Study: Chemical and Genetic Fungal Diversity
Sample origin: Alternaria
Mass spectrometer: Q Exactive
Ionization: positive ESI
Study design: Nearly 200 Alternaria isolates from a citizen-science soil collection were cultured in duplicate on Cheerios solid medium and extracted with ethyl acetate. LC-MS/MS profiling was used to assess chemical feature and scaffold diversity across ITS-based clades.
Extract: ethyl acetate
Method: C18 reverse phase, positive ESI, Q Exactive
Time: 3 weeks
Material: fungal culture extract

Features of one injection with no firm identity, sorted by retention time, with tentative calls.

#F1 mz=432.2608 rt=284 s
'58.065' '0.785' <C3H8N+>, '83.049' '0.155' <C5H7O+>, '105.070' '0.121' <C8H9+>, '112.076' '0.111' <C6H10NO+>, '119.086' '0.119' <C9H11+>, '134.097' '0.172' <C9H12N+>, '140.071' '0.352' <C7H10NO2+>, '161.132' '0.151' <C12H17+>, '171.149' '0.243' <C9H19N2O+>, '188.055' '0.139', '189.103' '0.108' <C11H13N2O+>, '190.086' '0.106' <C11H12NO2+>, '199.145' '0.285' <C10H19N2O2+>, '217.097' '0.182' <C12H13N2O2+>, '227.180' '0.125' <C17H23+>, '238.155' '0.209' <C12H20N3O2+>, '256.181' '0.173' <C16H22N3+>, '284.038' '0.116', '302.150' '0.240' <C16H20N3O3+>, '312.033' '0.116', '312.171' '0.718' <C18H22N3O2+>, '313.175' '0.109', '314.048' '0.250', '330.181' '0.147' <C18H24N3O3+>, '358.038' '1.000', '358.211' '0.124', '368.223' '0.116', '369.054' '0.532', '370.201' '0.189', '376.049' '0.636', '387.065' '0.187', '414.228' '0.218' <C22H30N4O4+•>, '415.059' '0.966', '415.173' '0.249', '415.233' '0.785' <C22H31N4O4+ (NH3 lost)>, '416.238' '0.107'
ID: The ion is C22H34N5O4+. Class: Carboxylic acids and derivatives. Confidence 1.00.

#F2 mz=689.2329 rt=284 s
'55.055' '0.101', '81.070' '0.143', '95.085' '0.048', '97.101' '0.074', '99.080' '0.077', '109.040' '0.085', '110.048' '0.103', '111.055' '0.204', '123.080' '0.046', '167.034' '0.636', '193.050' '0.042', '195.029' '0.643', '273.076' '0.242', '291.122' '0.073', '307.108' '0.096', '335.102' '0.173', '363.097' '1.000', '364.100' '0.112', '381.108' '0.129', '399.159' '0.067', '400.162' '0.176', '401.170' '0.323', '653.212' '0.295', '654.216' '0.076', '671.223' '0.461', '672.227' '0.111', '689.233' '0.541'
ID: Precursor loses H2O to 671.223, 2 H2O to 653.212. By mass alone: 111.055 C5H7N2O+, 109.040 C5H5N2O+, 99.080 C6H11O+, 97.101 C7H13+, 81.070 C6H9+, 55.055 C4H7+. Candidate ion formulas, none certain: C36H37N2O12+ 0.16; C28H41N4O14S+ 0.12.

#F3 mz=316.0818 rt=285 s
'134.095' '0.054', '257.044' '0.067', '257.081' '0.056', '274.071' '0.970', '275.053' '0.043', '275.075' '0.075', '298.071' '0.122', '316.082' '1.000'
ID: Precursor loses H2O to 298.071, C2H2O to 274.071. Candidate ion formulas, none certain: C16H14NO6+ 0.94. If right, neutral C16H13NO6, [M+H]+. Assuming C16H14NO6+: peaks explained: 298.071 C16H12NO5+, 274.071 C14H12NO5+, 257.081 C15H13O4+, 257.044 C14H9O5+.

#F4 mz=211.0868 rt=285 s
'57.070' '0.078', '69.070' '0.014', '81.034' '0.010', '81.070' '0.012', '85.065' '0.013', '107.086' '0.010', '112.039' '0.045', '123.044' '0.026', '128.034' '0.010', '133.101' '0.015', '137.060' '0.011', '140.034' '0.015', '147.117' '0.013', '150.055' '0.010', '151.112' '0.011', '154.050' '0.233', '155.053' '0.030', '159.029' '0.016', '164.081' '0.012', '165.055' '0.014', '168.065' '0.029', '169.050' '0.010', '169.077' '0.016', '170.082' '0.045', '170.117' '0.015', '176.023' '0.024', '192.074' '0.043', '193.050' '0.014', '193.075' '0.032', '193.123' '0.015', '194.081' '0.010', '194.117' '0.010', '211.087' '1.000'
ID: Best ion formula, uncertain: C13H11N2O+. The call may need more than this one scan.

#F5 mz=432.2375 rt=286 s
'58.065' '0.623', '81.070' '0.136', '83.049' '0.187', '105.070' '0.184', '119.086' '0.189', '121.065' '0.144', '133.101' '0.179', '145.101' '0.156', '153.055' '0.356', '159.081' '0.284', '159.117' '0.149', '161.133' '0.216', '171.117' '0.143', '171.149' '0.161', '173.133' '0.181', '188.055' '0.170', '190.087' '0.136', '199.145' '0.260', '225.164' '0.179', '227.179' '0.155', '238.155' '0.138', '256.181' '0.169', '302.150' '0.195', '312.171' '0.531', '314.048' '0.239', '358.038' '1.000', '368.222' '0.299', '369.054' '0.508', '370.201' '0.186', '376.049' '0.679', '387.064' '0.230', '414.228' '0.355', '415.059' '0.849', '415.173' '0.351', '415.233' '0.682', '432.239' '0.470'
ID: The ion is C24H34NO6+. This scan alone may not settle the call.

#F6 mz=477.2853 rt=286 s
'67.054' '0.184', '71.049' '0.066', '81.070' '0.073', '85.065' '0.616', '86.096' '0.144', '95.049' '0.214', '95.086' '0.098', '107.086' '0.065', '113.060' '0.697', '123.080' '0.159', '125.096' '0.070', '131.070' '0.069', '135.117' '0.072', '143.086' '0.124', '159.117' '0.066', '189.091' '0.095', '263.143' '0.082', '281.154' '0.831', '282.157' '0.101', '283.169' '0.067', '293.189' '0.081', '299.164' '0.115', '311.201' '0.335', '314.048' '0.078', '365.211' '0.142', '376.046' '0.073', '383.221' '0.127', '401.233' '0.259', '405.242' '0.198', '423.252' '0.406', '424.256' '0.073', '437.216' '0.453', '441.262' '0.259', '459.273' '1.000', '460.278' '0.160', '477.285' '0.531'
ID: By mass alone: 159.117 C12H15+, 143.086 C11H11+, 135.117 C10H15+, 131.070 C6H11O3+, 125.096 C8H13O+, 123.080 C8H11O+, 113.060 C6H9O2+, 107.086 C8H11+, 95.086 C7H11+, 95.049 C6H7O+, 86.096 C5H12N+, 85.065 C5H9O+, 81.070 C6H9+, 71.049 C4H7O+, 67.054 C5H7+.

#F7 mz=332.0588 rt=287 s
'286.054' '0.056' <C15H12NO3S+ (CH2O2 lost)>, '314.048' '1.000' <C16H12NO4S+ (H2O lost)>, '315.051' '0.110', '332.059' '0.442' <C16H14NO5S+ (precursor)>
ID: Best ion formula, uncertain: C16H14NO5S+. Confidence 0.51.
Possible structures for C16H13NO5S [M+H]+ (probability): Altenusinoide B, COc1cc(O)c(C(=O)O)c(-c2cc(O)c3ncsc3c2C)c1, p=0.17; Altenusinoide A, COc1cc(O)c(C(=O)O)c(-c2c(C)cc(O)c3ncsc23)c1, p=0.10; not listed, p=0.73

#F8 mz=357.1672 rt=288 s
'58.065' '0.080', '132.081' '0.027', '177.052' '0.459' <C8H10NaO3+>, '178.056' '0.021', '203.104' '0.383' <C11H16NaO2+>, '204.108' '0.025', '357.167' '1.000' <C19H26NaO5+ (precursor)>
ID: C19H26NaO5+; most likely C19H26O5 as [M+Na]+. No structure assigned. This scan alone may not settle the call. Confidence 0.86.
